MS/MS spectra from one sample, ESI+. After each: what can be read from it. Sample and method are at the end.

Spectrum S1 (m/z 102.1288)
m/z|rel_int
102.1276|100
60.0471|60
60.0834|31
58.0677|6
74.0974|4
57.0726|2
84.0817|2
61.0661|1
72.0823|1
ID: Ion formula probably C6H16N+. Retention 8.8 min.

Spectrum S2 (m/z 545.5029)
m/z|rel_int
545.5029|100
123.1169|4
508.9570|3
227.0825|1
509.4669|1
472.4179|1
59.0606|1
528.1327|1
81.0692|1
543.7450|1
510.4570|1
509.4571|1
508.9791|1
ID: Small ions: 123.1169 C9H15+, 59.0606 C2H7N2+. Formula: undetermined. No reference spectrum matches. Retention 9.6 min.

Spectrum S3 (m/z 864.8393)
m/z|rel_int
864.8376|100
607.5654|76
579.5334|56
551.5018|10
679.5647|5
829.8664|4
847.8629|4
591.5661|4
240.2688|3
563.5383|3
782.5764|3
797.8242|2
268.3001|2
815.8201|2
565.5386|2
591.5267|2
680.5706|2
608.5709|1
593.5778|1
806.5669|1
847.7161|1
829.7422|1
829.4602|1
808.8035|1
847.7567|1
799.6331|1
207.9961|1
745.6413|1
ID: Ion formula probably C55H110NO5+. Retention 11.4 min.
Peak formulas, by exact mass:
864.8376: C55H110NO5+ precursor
607.5654: C39H75O4+
579.5334: C37H71O4+
551.5018: C35H67O4+

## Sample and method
Sample origin: Mus musculus
Treatment: BSA (control)
Method: QTOF positive mode
Material: macrophages
Genotype: wild type
Dataset: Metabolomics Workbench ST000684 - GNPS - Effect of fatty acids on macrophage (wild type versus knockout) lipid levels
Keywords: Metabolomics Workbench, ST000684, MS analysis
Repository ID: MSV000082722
